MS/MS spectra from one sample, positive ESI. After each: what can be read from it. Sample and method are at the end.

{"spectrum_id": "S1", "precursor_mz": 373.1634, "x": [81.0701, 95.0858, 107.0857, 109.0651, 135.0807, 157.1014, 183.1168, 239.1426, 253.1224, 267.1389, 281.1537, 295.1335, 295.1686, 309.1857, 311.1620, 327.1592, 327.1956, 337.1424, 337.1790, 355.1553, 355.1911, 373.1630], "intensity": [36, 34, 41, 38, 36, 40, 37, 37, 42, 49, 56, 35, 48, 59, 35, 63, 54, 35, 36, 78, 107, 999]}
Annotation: Ion formula C21H25O6+; adduct and structure open. May be an in-source fragment. Retention 448 s.
Annotated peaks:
m/z 81.0701 C6H9+
m/z 95.0858 C7H11+
m/z 107.0857 C8H11+
m/z 109.0651 C7H9O+
m/z 135.0807 C9H11O+
m/z 157.1014 C12H13+
m/z 183.1168 C14H15+
m/z 239.1426 C17H19O+
m/z 253.1224 C17H17O2+
m/z 267.1389 C18H19O2+
m/z 281.1537 C19H21O2+
m/z 295.1335 C19H19O3+
m/z 295.1686 C20H23O2+
m/z 327.1592 C20H23O4+
m/z 355.1553 C21H23O5+
m/z 373.1630 C21H25O6+ precursor

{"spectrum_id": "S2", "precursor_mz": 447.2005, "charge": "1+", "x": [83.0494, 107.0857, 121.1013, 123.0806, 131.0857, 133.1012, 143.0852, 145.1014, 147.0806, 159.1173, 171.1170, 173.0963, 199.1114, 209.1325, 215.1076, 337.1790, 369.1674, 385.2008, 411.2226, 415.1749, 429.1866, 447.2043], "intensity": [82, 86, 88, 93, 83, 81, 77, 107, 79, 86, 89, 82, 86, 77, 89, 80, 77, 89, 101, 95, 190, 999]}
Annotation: Ion C24H31O8+, likely [M+H]+ of C24H30O8; structure open. A better scan would help confirm this. Retention 460 s.
Annotated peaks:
m/z 83.0494 C5H7O+
m/z 107.0857 C8H11+
m/z 121.1013 C9H13+
m/z 123.0806 C8H11O+
m/z 131.0857 C10H11+
m/z 133.1012 C10H13+
m/z 143.0852 C11H11+
m/z 145.1014 C11H13+
m/z 147.0806 C10H11O+
m/z 159.1173 C12H15+
m/z 171.1170 C13H15+
m/z 173.0963 C12H13O+
m/z 199.1114 C14H15O+
m/z 209.1325 C16H17+
m/z 215.1076 C14H15O2+
m/z 385.2008 C23H29O5+
m/z 415.1749 C23H27O7+
m/z 447.2043 C24H31O8+ precursor

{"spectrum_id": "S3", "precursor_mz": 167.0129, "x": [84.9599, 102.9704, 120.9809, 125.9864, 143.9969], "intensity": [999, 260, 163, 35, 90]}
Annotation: Likely inorganic or metal-containing ion. Retention 447 s.

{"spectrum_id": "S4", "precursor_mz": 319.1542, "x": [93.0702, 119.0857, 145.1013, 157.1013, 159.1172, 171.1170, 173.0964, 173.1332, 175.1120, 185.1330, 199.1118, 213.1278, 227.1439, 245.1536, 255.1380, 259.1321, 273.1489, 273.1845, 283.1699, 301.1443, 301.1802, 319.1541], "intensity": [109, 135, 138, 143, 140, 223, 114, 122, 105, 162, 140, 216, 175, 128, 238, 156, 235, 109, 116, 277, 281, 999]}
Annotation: Ion formula C18H23O5+; adduct and structure open. Retention 440 s.
Annotated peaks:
m/z 93.0702 C7H9+
m/z 119.0857 C9H11+
m/z 145.1013 C11H13+
m/z 157.1013 C12H13+
m/z 159.1172 C12H15+
m/z 171.1170 C13H15+
m/z 173.0964 C12H13O+
m/z 173.1332 C13H17+
m/z 175.1120 C12H15O+
m/z 185.1330 C14H17+
m/z 199.1118 C14H15O+
m/z 213.1278 C15H17O+
m/z 227.1439 C16H19O+
m/z 245.1536 C16H21O2+
m/z 255.1380 C17H19O2+
m/z 273.1489 C17H21O3+
m/z 301.1443 C18H21O4+
m/z 319.1541 C18H23O5+ precursor

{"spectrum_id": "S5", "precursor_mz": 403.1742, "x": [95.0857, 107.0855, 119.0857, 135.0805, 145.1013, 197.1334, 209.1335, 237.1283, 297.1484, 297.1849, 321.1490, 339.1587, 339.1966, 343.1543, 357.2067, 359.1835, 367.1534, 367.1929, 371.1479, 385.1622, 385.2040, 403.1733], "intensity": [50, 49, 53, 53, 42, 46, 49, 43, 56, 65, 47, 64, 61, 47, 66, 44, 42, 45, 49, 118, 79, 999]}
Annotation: Ion formula C22H27O7+; adduct and structure open. A better scan would help confirm this. Retention 444 s.
Annotated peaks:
m/z 95.0857 C7H11+
m/z 107.0855 C8H11+
m/z 119.0857 C9H11+
m/z 135.0805 C9H11O+
m/z 145.1013 C11H13+
m/z 197.1334 C15H17+
m/z 209.1335 C16H17+
m/z 237.1283 C17H17O+
m/z 297.1484 C19H21O3+
m/z 297.1849 C20H25O2+
m/z 321.1490 C21H21O3+
m/z 339.1587 C21H23O4+
m/z 343.1543 C20H23O5+
m/z 367.1534 C22H23O5+
m/z 403.1733 C22H27O7+ precursor

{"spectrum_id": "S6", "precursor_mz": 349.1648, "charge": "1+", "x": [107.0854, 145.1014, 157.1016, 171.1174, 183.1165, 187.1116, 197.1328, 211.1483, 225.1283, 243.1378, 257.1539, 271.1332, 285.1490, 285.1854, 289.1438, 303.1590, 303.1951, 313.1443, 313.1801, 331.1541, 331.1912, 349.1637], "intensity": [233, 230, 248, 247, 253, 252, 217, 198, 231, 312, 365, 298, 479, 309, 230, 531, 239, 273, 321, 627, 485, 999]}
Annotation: Ion C19H25O6+, likely [M+H]+ of C19H24O6; structure open. Retention 450 s.
Annotated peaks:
m/z 107.0854 C8H11+
m/z 145.1014 C11H13+
m/z 157.1016 C12H13+
m/z 171.1174 C13H15+
m/z 183.1165 C14H15+
m/z 187.1116 C13H15O+
m/z 197.1328 C15H17+
m/z 211.1483 C16H19+
m/z 225.1283 C16H17O+
m/z 243.1378 C16H19O2+
m/z 257.1539 C17H21O2+
m/z 271.1332 C17H19O3+
m/z 285.1490 C18H21O3+
m/z 289.1438 C17H21O4+
m/z 303.1590 C18H23O4+
m/z 313.1443 C19H21O4+
m/z 331.1541 C19H23O5+
m/z 349.1637 C19H25O6+ precursor

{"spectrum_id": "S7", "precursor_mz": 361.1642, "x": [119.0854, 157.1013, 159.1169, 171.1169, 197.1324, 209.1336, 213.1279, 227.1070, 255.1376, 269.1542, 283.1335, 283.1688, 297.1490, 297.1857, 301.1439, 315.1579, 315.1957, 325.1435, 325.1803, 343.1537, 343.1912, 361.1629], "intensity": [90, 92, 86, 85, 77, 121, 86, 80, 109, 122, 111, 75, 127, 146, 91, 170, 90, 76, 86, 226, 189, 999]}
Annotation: Ion C20H25O6+, likely [M+H]+ of C20H24O6; structure open. Retention 461 s.
Annotated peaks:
m/z 119.0854 C9H11+
m/z 157.1013 C12H13+
m/z 159.1169 C12H15+
m/z 171.1169 C13H15+
m/z 197.1324 C15H17+
m/z 209.1336 C16H17+
m/z 213.1279 C15H17O+
m/z 227.1070 C15H15O2+
m/z 255.1376 C17H19O2+
m/z 269.1542 C18H21O2+
m/z 283.1335 C18H19O3+
m/z 283.1688 C19H23O2+
m/z 297.1490 C19H21O3+
m/z 301.1439 C18H21O4+
m/z 325.1435 C20H21O4+
m/z 343.1537 C20H23O5+
m/z 361.1629 C20H25O6+ precursor

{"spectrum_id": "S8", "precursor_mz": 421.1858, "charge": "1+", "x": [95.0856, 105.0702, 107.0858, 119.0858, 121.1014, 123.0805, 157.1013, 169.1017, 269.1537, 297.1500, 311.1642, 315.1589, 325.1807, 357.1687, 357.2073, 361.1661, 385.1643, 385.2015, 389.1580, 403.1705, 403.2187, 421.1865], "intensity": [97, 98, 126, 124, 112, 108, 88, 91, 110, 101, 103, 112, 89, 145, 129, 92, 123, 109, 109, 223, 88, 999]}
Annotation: Ion formula C22H29O8+; adduct and structure open. Retention 440 s.
Annotated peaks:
m/z 95.0856 C7H11+
m/z 105.0702 C8H9+
m/z 107.0858 C8H11+
m/z 119.0858 C9H11+
m/z 121.1014 C9H13+
m/z 123.0805 C8H11O+
m/z 157.1013 C12H13+
m/z 169.1017 C13H13+
m/z 269.1537 C18H21O2+
m/z 311.1642 C20H23O3+
m/z 315.1589 C19H23O4+
m/z 325.1807 C21H25O3+
m/z 385.1643 C22H25O6+
m/z 421.1865 C22H29O8+ precursor

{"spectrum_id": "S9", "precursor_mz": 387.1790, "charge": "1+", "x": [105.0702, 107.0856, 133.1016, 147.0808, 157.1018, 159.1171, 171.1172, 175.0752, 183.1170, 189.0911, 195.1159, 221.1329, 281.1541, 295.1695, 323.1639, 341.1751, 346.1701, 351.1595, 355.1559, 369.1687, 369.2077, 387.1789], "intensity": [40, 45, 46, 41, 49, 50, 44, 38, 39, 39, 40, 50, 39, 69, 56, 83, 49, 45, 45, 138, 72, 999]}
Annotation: Best ion formula, uncertain: C22H27O6+. A better scan would help confirm this. Retention 441 s.
Annotated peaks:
m/z 105.0702 C8H9+
m/z 107.0856 C8H11+
m/z 133.1016 C10H13+
m/z 147.0808 C10H11O+
m/z 157.1018 C12H13+
m/z 159.1171 C12H15+
m/z 171.1172 C13H15+
m/z 175.0752 C11H11O2+
m/z 183.1170 C14H15+
m/z 189.0911 C12H13O2+
m/z 221.1329 C17H17+
m/z 281.1541 C19H21O2+
m/z 295.1695 C20H23O2+
m/z 323.1639 C21H23O3+
m/z 341.1751 C21H25O4+
m/z 351.1595 C22H23O4+
m/z 387.1789 C22H27O6+ precursor

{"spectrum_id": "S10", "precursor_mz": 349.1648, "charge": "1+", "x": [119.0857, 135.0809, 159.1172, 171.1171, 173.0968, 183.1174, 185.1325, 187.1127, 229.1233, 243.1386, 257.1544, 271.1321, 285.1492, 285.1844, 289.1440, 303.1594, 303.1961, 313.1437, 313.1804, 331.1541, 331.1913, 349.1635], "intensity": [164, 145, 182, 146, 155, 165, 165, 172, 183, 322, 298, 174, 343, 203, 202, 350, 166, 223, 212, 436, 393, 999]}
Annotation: Ion C19H25O6+, likely [M+H]+ of C19H24O6; structure open. Retention 443 s.
Annotated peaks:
m/z 119.0857 C9H11+
m/z 135.0809 C9H11O+
m/z 159.1172 C12H15+
m/z 171.1171 C13H15+
m/z 173.0968 C12H13O+
m/z 183.1174 C14H15+
m/z 185.1325 C14H17+
m/z 187.1127 C13H15O+
m/z 229.1233 C15H17O2+
m/z 243.1386 C16H19O2+
m/z 257.1544 C17H21O2+
m/z 271.1321 C17H19O3+
m/z 285.1492 C18H21O3+
m/z 289.1440 C17H21O4+
m/z 303.1594 C18H23O4+
m/z 313.1437 C19H21O4+
m/z 331.1541 C19H23O5+
m/z 349.1635 C19H25O6+ precursor

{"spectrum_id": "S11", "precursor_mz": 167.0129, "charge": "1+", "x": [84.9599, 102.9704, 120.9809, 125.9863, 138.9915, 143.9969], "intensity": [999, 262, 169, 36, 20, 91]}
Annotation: Likely inorganic or metal-containing ion. Retention 453 s.

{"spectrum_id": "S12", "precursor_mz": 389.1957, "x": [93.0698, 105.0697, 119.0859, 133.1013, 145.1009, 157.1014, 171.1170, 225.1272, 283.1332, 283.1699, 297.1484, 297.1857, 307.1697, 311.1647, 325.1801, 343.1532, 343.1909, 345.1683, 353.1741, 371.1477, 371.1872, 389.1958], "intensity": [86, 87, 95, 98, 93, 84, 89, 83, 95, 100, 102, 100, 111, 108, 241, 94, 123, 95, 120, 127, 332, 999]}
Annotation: Ion C22H29O6+, likely [M+H]+ of C22H28O6; structure open. Retention 449 s.
Possible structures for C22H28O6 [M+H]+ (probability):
0.36 Quassin, COC1=CC(C)C2CC3OC(=O)CC4C(C)=C(OC)C(=O)C(C2(C)C1=O)C34C
0.11 CC(C)C12OC1CC1(O)C3(C)CCC4=C(COC4=O)C3CC3OC31C2CC=O
0.08 COC1=CC(C)C2CC3OC(=O)C=C4C(C)C5OCOC5C(C43C)C2(C)C1=O
0.05 CC(C)C1(C)CC2OC23C2(C)CCC4=C(COC4=O)C2CC2OC23C1(O)C=O
0.40 none of these
Annotated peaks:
m/z 93.0698 C7H9+
m/z 105.0697 C8H9+
m/z 119.0859 C9H11+
m/z 133.1013 C10H13+
m/z 145.1009 C11H13+
m/z 157.1014 C12H13+
m/z 171.1170 C13H15+
m/z 225.1272 C16H17O+
m/z 283.1332 C18H19O3+
m/z 283.1699 C19H23O2+
m/z 297.1484 C19H21O3+
m/z 297.1857 C20H25O2+
m/z 307.1697 C21H23O2+
m/z 311.1647 C20H23O3+
m/z 325.1801 C21H25O3+
m/z 343.1909 C21H27O4+
m/z 353.1741 C22H25O4+
m/z 389.1958 C22H29O6+ precursor

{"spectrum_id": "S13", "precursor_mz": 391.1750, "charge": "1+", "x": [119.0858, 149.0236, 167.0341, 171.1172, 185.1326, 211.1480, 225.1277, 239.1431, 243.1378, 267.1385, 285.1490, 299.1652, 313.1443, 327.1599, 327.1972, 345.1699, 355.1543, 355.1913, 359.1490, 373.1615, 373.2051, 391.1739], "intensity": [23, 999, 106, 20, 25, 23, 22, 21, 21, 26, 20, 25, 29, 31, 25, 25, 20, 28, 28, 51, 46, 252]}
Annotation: Ion C21H27O7+, likely [M+H]+ of C21H26O7; structure open. A better scan would help confirm this. Retention 450 s.
Annotated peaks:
m/z 149.0236 C8H5O3+
m/z 167.0341 C8H7O4+
m/z 391.1739 C21H27O7+ precursor

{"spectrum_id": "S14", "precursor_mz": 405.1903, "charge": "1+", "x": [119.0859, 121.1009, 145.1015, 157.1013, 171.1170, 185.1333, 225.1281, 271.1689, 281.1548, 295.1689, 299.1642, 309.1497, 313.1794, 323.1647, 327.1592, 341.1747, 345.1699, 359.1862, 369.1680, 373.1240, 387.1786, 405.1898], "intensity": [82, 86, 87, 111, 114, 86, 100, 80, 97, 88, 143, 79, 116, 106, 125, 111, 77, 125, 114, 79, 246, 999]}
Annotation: Ion C22H29O7+, likely [M+H]+ of C22H28O7; structure open. Retention 455 s.
Annotated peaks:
m/z 119.0859 C9H11+
m/z 121.1009 C9H13+
m/z 145.1015 C11H13+
m/z 157.1013 C12H13+
m/z 171.1170 C13H15+
m/z 185.1333 C14H17+
m/z 225.1281 C16H17O+
m/z 271.1689 C18H23O2+
m/z 281.1548 C19H21O2+
m/z 295.1689 C20H23O2+
m/z 299.1642 C19H23O3+
m/z 309.1497 C20H21O3+
m/z 313.1794 C20H25O3+
m/z 323.1647 C21H23O3+
m/z 327.1592 C20H23O4+
m/z 341.1747 C21H25O4+
m/z 345.1699 C20H25O5+
m/z 359.1862 C21H27O5+
m/z 405.1898 C22H29O7+ precursor

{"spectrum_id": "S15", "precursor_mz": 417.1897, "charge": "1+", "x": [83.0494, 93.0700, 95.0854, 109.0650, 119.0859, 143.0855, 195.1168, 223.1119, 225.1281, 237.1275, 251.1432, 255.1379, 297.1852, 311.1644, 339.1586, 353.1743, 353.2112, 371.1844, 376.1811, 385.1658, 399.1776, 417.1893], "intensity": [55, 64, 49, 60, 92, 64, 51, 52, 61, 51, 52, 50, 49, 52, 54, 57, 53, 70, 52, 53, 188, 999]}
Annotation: Best ion formula, uncertain: C23H29O7+. A better scan would help confirm this. Retention 458 s.
Annotated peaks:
m/z 83.0494 C5H7O+
m/z 93.0700 C7H9+
m/z 95.0854 C7H11+
m/z 109.0650 C7H9O+
m/z 119.0859 C9H11+
m/z 143.0855 C11H11+
m/z 195.1168 C15H15+
m/z 223.1119 C16H15O+
m/z 225.1281 C16H17O+
m/z 237.1275 C17H17O+
m/z 251.1432 C18H19O+
m/z 255.1379 C17H19O2+
m/z 297.1852 C20H25O2+
m/z 311.1644 C20H23O3+
m/z 339.1586 C21H23O4+
m/z 353.1743 C22H25O4+
m/z 371.1844 C22H27O5+
m/z 385.1658 C22H25O6+
m/z 417.1893 C23H29O7+ precursor

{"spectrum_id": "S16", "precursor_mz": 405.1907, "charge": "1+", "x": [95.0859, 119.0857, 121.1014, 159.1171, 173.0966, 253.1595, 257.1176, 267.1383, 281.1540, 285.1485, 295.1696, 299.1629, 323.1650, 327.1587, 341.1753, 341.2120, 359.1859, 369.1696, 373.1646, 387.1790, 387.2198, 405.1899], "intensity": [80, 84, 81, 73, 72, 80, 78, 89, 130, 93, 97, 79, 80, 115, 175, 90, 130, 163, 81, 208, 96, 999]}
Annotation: Ion C22H29O7+, likely [M+H]+ of C22H28O7; structure open. Retention 446 s.
Annotated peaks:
m/z 95.0859 C7H11+
m/z 119.0857 C9H11+
m/z 121.1014 C9H13+
m/z 159.1171 C12H15+
m/z 173.0966 C12H13O+
m/z 253.1595 C18H21O+
m/z 257.1176 C16H17O3+
m/z 267.1383 C18H19O2+
m/z 281.1540 C19H21O2+
m/z 285.1485 C18H21O3+
m/z 295.1696 C20H23O2+
m/z 323.1650 C21H23O3+
m/z 327.1587 C20H23O4+
m/z 341.1753 C21H25O4+
m/z 359.1859 C21H27O5+
m/z 369.1696 C22H25O5+
m/z 373.1646 C21H25O6+
m/z 405.1899 C22H29O7+ precursor

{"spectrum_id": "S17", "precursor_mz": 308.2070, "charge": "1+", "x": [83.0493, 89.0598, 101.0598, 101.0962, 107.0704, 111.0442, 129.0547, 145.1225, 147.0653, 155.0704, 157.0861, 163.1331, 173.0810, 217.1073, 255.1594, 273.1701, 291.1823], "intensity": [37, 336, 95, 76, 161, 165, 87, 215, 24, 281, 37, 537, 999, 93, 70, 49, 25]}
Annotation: Ion formula C14H30NO6+; adduct and structure open. Retention 453 s.
Annotated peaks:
m/z 89.0598 C4H9O2+
m/z 101.0598 C5H9O2+
m/z 101.0962 C6H13O+
m/z 107.0704 C4H11O3+
m/z 111.0442 C6H7O2+
m/z 129.0547 C6H9O3+
m/z 145.1225 C8H17O2+
m/z 155.0704 C8H11O3+
m/z 163.1331 C8H19O3+
m/z 255.1594 C14H23O4+
m/z 273.1701 C14H25O5+

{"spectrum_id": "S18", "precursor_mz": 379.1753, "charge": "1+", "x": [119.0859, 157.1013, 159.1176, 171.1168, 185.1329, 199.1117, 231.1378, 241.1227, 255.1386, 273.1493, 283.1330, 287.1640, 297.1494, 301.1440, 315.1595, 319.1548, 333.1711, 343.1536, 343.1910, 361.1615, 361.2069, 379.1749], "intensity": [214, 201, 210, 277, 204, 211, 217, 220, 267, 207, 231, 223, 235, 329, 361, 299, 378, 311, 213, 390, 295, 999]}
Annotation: Ion C20H27O7+, likely [M+H]+ of C20H26O7; structure open. Retention 453 s.
Annotated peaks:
m/z 119.0859 C9H11+
m/z 157.1013 C12H13+
m/z 159.1176 C12H15+
m/z 171.1168 C13H15+
m/z 185.1329 C14H17+
m/z 199.1117 C14H15O+
m/z 231.1378 C15H19O2+
m/z 241.1227 C16H17O2+
m/z 255.1386 C17H19O2+
m/z 273.1493 C17H21O3+
m/z 283.1330 C18H19O3+
m/z 287.1640 C18H23O3+
m/z 297.1494 C19H21O3+
m/z 301.1440 C18H21O4+
m/z 315.1595 C19H23O4+
m/z 319.1548 C18H23O5+
m/z 343.1536 C20H23O5+
m/z 379.1749 C20H27O7+ precursor

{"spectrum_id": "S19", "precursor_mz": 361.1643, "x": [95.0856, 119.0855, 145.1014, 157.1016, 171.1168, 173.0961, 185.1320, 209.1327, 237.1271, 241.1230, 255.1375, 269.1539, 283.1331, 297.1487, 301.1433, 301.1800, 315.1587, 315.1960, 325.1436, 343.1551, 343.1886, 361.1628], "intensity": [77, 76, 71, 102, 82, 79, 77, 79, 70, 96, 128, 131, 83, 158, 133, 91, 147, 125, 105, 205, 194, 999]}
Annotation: Ion C20H25O6+, likely [M+H]+ of C20H24O6; structure open. Retention 456 s.
Annotated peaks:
m/z 95.0856 C7H11+
m/z 119.0855 C9H11+
m/z 145.1014 C11H13+
m/z 157.1016 C12H13+
m/z 171.1168 C13H15+
m/z 173.0961 C12H13O+
m/z 185.1320 C14H17+
m/z 209.1327 C16H17+
m/z 237.1271 C17H17O+
m/z 241.1230 C16H17O2+
m/z 255.1375 C17H19O2+
m/z 269.1539 C18H21O2+
m/z 283.1331 C18H19O3+
m/z 297.1487 C19H21O3+
m/z 301.1433 C18H21O4+
m/z 315.1587 C19H23O4+
m/z 325.1436 C20H21O4+
m/z 343.1551 C20H23O5+
m/z 361.1628 C20H25O6+ precursor

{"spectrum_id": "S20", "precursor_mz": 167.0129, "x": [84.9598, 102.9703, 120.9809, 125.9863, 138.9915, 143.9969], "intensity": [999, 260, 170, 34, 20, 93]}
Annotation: Likely inorganic or metal-containing ion. Retention 441 s.

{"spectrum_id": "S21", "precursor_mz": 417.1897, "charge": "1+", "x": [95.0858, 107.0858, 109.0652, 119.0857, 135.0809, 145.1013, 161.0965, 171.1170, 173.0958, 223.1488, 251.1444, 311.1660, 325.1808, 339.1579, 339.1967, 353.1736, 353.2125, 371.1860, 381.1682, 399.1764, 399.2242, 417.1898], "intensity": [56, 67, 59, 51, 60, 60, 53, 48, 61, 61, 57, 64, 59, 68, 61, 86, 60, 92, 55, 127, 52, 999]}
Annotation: Best ion formula, uncertain: C23H29O7+. Retention 451 s.
Annotated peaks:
m/z 95.0858 C7H11+
m/z 107.0858 C8H11+
m/z 109.0652 C7H9O+
m/z 119.0857 C9H11+
m/z 135.0809 C9H11O+
m/z 145.1013 C11H13+
m/z 161.0965 C11H13O+
m/z 171.1170 C13H15+
m/z 173.0958 C12H13O+
m/z 223.1488 C17H19+
m/z 325.1808 C21H25O3+
m/z 339.1967 C22H27O3+
m/z 371.1860 C22H27O5+
m/z 417.1898 C23H29O7+ precursor

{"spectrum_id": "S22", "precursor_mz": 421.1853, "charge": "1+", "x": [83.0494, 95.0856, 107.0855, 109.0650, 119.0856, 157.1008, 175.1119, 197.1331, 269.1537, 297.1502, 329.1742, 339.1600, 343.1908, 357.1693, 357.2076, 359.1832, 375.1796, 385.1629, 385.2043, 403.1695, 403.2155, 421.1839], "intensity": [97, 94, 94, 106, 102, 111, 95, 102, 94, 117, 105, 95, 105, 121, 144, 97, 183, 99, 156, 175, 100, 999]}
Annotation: Ion C22H29O8+, likely [M+H]+ of C22H28O8; structure open. Retention 447 s.
Annotated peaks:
m/z 83.0494 C5H7O+
m/z 95.0856 C7H11+
m/z 107.0855 C8H11+
m/z 109.0650 C7H9O+
m/z 119.0856 C9H11+
m/z 157.1008 C12H13+
m/z 175.1119 C12H15O+
m/z 197.1331 C15H17+
m/z 269.1537 C18H21O2+
m/z 329.1742 C20H25O4+
m/z 339.1600 C21H23O4+
m/z 343.1908 C21H27O4+
m/z 357.1693 C21H25O5+
m/z 375.1796 C21H27O6+
m/z 421.1839 C22H29O8+ precursor

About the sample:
Source given for the study: environmental samples
MS platform: Q Exactive
Method: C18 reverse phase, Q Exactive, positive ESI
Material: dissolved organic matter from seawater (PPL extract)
Extract: solid phase extraction (PPL), methanol
Study: Lab ETNP 2017 and 2018
